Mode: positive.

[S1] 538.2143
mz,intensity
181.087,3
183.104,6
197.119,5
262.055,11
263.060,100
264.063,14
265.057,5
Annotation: Ranked ion formulas (unconfirmed): C22H36NO14+ (96% of fragment height). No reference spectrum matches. Observed at 5.0 min.

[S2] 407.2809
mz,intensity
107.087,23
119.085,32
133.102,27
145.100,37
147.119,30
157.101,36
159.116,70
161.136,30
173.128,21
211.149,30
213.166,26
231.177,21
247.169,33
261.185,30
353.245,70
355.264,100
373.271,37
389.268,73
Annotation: Neutral losses: H2O to 389.268. Main product ions: 389.268 C24H37O4+, 159.116 C12H15+. Tentative composition C24H39O5+. Likely class: Steroids and steroid derivatives. Observed at 5.2 min.
Ranked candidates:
  9% CC(CCC(=O)OO)C1CCC2C3C(O)CC4CC(O)CCC4(C)C3CC(O)C12C as [M+H-H2O]+
  6% 3beta,7alpha,12alpha-Trihydroxychol-5-en-24-oic Acid, CC(CCC(=O)O)C1CCC2C3C(O)C=C4CC(O)CCC4(C)C3CC(O)C12C as [M+H]+
  85% none of these

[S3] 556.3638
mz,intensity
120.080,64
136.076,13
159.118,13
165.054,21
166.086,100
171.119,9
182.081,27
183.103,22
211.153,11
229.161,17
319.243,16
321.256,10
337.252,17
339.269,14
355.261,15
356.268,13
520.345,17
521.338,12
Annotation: Neutral losses: 2 H2O to 520.345. Assigned ions: 166.086 C9H12NO2+, 120.080 C8H10N+. C33H50NO6+; most likely C33H49NO6 as [M+H]+. No structure assigned. Likely class: Steroids and steroid derivatives. Observed at 5.3 min.
Ranked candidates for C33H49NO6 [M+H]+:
  5% Tyr-HDCA, CC(CCC(=O)NC(Cc1ccc(O)cc1)C(=O)O)C1CCC2C3CC(O)C4CC(O)CCC4(C)C3CCC12C (in silico)
  5% Phe-CA, CC(CCC(=O)NC(Cc1ccccc1)C(=O)O)C1CCC2C3C(O)CC4CC(O)CCC4(C)C3CC(O)C12C
  5% Phe-gMCA, CC(CCC(=O)NC(Cc1ccccc1)C(=O)O)C1CCC2C3C(O)C(O)C4CC(O)CCC4(C)C3CCC12C (in silico)
  85% none of these

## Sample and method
Sample origin: Mus musculus
Mass spectrometer: impact
Health: healthy
Extract: methanol-water (1:1)
Method: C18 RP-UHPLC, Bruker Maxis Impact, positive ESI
Material: caecum tissue
Study: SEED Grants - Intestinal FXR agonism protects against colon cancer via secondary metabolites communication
